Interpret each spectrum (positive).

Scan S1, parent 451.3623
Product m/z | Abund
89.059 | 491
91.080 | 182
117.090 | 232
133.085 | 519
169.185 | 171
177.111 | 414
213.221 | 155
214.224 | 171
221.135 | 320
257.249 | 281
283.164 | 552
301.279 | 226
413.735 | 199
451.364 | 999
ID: Tentative composition C24H51O7+. Much of the strong signal is not assigned to this ion. Retention 6.2 min.

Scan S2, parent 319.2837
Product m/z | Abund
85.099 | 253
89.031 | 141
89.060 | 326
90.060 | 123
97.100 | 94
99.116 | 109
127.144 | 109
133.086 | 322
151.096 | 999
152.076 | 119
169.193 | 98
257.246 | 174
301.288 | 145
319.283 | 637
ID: C18H39O4+; most likely C18H38O4 as [M+H]+. No structure assigned. This scan alone may not settle the call. Retention 5.9 min.
Fragment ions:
97.100: C7H13+
99.116: C7H15+
151.096: C6H15O4+
257.246: C16H33O2+ (C2H6O2 lost)
Candidates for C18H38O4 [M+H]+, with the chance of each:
Triethylene Glycol Monododecyl Ether, CCCCCCCCCCCCOCCOCCOCCO: 0.14
none of these: 0.86

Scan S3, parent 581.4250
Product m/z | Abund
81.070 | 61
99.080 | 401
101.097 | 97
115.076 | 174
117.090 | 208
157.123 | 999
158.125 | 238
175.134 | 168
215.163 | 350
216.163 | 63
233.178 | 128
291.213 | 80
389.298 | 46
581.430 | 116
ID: C30H61O10+; most likely C30H60O10 as [M+H]+. No structure assigned. Class: Organooxygen compounds. Retention 6.0 min.
Fragment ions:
81.070: C6H9+
99.080: C6H11O+
101.097: C6H13O+
115.076: C6H11O2+
117.090: C6H13O2+
157.123: C9H17O2+
175.134: C9H19O3+
215.163: C12H23O3+
291.213: C22H27+
581.430: C30H61O10+ (precursor)
Candidates, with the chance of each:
C=CCOCC(C)OCC(C)OCC(C)OCC(C)OCC(C)OCC(C)OCC(C)OCC(C)OCC(C)O as [M+H]+ (in silico): 0.13
C=CCOC(C)COC(C)COC(C)COC(C)COC(C)COC(C)COC(C)COC(C)COC(C)CO as [M+H]+ (in silico): 0.04
PPG (10), CC(O)COC(C)COC(C)COC(C)COC(C)COC(C)COC(C)COC(C)COC(C)COC(C)CO as [M+H-H2O]+: 0.03
none of these: 0.80

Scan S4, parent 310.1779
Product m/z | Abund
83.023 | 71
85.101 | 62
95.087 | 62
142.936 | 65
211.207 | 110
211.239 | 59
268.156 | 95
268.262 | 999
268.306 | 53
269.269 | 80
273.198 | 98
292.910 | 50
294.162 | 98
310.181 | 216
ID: Tentative composition C18H25NNaO2+. This ion alone may not settle the call. Much of the strong signal is not assigned to this ion. Retention 5.4 min.

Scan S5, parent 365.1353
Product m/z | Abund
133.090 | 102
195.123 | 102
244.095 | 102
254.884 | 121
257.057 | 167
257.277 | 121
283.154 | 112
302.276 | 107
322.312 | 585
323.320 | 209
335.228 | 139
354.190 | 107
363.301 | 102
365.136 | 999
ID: Tentative composition C20H22NaO5+. This ion alone may not settle the call. Much of the strong signal is not assigned to this ion. Retention 6.1 min.

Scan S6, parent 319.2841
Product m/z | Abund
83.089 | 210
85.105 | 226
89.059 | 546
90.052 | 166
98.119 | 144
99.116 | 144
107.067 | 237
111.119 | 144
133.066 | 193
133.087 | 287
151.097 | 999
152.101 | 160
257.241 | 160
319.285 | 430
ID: C18H39O4+; most likely C18H38O4 as [M+H]+. No structure assigned. Class: Organooxygen compounds. Retention 5.9 min.
Fragment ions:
99.116: C7H15+
111.119: C8H15+
151.097: C6H15O4+
319.285: C18H39O4+ (precursor)
Candidates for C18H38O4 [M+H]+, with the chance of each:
Triethylene Glycol Monododecyl Ether, CCCCCCCCCCCCOCCOCCOCCO: 0.30
none of these: 0.70

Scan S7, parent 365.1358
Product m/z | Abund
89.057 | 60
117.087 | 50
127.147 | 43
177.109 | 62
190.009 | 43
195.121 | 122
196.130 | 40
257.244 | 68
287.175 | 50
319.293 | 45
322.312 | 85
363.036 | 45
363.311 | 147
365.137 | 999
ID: Tentative composition C20H22NaO5+. This ion alone may not settle the call. Retention 6.1 min.

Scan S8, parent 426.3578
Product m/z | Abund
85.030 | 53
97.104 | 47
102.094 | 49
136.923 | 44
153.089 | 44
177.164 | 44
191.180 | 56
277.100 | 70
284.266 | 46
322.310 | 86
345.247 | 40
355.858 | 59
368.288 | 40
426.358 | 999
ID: Tentative composition C25H48NO4+. This scan alone may not settle the call. Retention 6.3 min.

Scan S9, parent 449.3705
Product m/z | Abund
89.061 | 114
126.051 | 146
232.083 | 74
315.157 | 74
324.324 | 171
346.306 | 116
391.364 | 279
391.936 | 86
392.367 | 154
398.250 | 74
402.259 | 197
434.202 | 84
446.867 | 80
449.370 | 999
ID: The ion is C25H50N2NaO3+. This ion alone may not settle the call. Retention 6.5 min.

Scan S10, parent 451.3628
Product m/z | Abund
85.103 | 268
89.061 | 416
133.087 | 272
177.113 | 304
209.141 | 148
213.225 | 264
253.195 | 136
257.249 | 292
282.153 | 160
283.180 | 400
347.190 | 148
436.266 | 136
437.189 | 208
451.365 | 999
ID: Tentative composition C24H51O7+. Much of the strong signal is not assigned to this ion. Retention 6.1 min.

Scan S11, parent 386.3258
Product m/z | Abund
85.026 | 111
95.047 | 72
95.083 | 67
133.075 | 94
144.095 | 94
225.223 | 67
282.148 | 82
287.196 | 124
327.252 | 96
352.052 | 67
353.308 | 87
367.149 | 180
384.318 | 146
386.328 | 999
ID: Tentative composition C22H44NO4+. This scan alone may not settle the call. Retention 5.9 min.

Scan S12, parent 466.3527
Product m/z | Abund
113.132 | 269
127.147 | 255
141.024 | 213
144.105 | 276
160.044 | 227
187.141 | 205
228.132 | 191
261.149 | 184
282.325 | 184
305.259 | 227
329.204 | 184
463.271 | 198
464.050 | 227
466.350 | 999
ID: Small ions: 127.147 C9H19+, 113.132 C8H17+. Retention 5.5 min.

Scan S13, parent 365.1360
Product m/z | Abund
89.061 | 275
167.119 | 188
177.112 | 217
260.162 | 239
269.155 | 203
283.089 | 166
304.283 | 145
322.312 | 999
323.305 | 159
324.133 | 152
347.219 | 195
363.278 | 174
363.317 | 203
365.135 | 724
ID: Tentative composition C20H22NaO5+. This ion alone may not settle the call. Much of the strong signal is not assigned to this ion. Retention 6.2 min.

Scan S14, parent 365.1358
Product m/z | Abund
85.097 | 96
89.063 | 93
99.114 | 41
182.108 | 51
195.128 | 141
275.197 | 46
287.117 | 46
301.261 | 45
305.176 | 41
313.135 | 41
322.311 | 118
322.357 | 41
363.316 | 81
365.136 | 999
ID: The ion is C20H22NaO5+. This ion alone may not settle the call. Retention 6.1 min.

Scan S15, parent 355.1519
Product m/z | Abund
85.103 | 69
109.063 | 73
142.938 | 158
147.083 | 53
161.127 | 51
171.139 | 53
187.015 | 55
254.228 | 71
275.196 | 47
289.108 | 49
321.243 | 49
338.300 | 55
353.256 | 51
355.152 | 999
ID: Losses from the precursor: SO3 to 275.196. Small ions: 85.103 C6H13+. Retention 5.6 min.

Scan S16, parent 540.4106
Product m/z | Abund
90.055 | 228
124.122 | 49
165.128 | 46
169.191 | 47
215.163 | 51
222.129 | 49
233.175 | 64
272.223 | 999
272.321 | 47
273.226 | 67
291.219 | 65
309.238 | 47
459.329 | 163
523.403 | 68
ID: Tentative composition C27H58NO9+. This scan alone may not settle the call. Retention 5.7 min.
Fragment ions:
165.128: C11H17O+
215.163: C12H23O3+
222.129: C16H16N+
233.175: C12H25O4+
272.223: C15H30NO3+
291.219: C15H31O5+
459.329: C25H47O7+ (C2H11NO2 lost)

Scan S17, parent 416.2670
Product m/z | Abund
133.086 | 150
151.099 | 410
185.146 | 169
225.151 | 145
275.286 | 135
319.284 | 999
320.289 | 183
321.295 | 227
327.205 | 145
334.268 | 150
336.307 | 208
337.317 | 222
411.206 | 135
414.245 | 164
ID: Tentative composition C18H42NO7S+. This scan alone may not settle the call. Retention 5.9 min.

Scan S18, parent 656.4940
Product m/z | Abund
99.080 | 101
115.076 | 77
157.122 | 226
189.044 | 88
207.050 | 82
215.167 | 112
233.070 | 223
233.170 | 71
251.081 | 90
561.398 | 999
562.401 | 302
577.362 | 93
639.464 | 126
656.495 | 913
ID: C33H70NO11+; most likely C33H66O11 as [M+NH4]+. No structure assigned. This scan alone may not settle the call. Retention 6.3 min.
Fragment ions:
99.080: C6H11O+
115.076: C6H11O2+
157.122: C9H17O2+
207.050: C7H11O7+
561.398: C30H57O9+ (C3H13NO2 lost)
639.464: C33H67O11+ (NH3 lost)
656.495: C33H70NO11+ (precursor)

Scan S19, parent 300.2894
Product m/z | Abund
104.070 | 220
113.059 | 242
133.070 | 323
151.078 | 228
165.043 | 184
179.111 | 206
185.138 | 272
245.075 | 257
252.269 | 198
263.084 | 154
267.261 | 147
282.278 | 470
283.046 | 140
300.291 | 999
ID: C18H38NO2+; most likely C18H37NO2 as [M+H]+. No structure assigned. Retention 5.5 min.

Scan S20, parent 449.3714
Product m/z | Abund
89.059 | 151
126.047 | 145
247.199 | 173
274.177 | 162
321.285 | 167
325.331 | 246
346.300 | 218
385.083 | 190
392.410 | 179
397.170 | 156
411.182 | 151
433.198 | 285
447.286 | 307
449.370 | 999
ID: Tentative composition C25H50N2NaO3+. This ion alone may not settle the call. Retention 6.5 min.

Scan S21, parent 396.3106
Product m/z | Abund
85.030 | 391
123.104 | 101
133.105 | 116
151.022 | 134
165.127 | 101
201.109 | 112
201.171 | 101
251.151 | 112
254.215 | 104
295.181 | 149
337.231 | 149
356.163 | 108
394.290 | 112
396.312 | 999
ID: Tentative composition C23H42NO4+. Retention 5.7 min.

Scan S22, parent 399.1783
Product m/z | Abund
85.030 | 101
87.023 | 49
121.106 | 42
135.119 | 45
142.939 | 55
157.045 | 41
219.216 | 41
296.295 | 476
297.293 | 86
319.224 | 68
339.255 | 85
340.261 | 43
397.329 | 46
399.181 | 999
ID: Losses from the precursor: SO3 to 319.224. Small ions: 85.030 C4H5O2+. Retention 5.8 min.

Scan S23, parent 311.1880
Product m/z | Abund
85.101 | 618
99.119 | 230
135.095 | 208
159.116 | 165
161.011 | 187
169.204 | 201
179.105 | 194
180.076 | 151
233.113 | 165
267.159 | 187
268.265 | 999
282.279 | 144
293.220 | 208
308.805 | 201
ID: Tentative composition C14H31O5S+. This ion alone may not settle the call. Much of the strong signal is not assigned to this ion. Retention 5.6 min.

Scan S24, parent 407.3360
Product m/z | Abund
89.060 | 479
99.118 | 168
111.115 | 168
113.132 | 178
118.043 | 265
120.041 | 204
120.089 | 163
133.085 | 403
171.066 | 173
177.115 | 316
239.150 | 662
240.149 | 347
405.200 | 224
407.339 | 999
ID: [M+H]+ of C22H46O6; a weak lead is Laureth-5, CCCCCCCCCCCCOCCOCCOCCOCCOCCO or something close to it. Retention 6.1 min.

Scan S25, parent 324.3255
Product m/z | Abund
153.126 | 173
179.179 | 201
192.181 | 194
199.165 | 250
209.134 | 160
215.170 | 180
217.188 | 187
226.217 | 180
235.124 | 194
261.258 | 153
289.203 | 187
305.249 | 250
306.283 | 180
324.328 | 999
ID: Tentative composition C21H42NO+. May be an in-source fragment. Retention 6.5 min.

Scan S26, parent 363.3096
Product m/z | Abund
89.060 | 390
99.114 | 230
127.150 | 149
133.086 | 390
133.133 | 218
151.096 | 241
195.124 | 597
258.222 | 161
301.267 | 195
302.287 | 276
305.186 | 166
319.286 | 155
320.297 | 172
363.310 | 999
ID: [M+H]+ of C20H42O5; a weak lead is 3,6,9,12-Tetraoxatetracosan-1-ol, CCCCCCCCCCCCOCCOCCOCCOCCO or something close to it. Retention 6.0 min.

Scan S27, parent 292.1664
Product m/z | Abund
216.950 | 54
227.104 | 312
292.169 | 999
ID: Tentative composition C18H23NNaO+. This ion alone may not settle the call. Retention 6.4 min.

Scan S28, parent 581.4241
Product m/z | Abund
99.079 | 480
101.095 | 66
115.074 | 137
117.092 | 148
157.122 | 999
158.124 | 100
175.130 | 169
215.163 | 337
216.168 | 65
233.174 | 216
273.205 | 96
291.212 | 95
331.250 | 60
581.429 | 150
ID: C30H61O10+; most likely C30H60O10 as [M+H]+. No structure assigned. Class: Organooxygen compounds. Retention 6.0 min.
Fragment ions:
99.079: C6H11O+
101.095: C6H13O+
115.074: C6H11O2+
117.092: C6H13O2+
157.122: C9H17O2+
215.163: C12H23O3+
233.174: C12H25O4+
273.205: C15H29O4+
291.212: C22H27+
331.250: C18H35O5+
581.429: C30H61O10+ (precursor)
Candidates, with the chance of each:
C=CCOCC(C)OCC(C)OCC(C)OCC(C)OCC(C)OCC(C)OCC(C)OCC(C)OCC(C)O as [M+H]+ (in silico): 0.13
C=CCOC(C)COC(C)COC(C)COC(C)COC(C)COC(C)COC(C)COC(C)COC(C)CO as [M+H]+ (in silico): 0.04
PPG (10), CC(O)COC(C)COC(C)COC(C)COC(C)COC(C)COC(C)COC(C)COC(C)COC(C)CO as [M+H-H2O]+: 0.03
none of these: 0.80

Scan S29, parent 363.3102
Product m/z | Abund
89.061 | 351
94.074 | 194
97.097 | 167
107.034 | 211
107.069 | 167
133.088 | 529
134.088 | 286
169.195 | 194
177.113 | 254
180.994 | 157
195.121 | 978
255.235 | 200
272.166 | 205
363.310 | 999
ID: [M+H]+ of C20H42O5; a weak lead is 3,6,9,12-Tetraoxatetracosan-1-ol, CCCCCCCCCCCCOCCOCCOCCOCCO or something close to it. Retention 6.0 min.

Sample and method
Organism or sample type: Homo sapiens
Instrument: maXis
Method: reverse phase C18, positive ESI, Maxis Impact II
Time: Week 7
Material: skin swab, armpit
Clinical group: healthy
Title: Lululemon clothes study
Keywords: clothes, beauty
Accession: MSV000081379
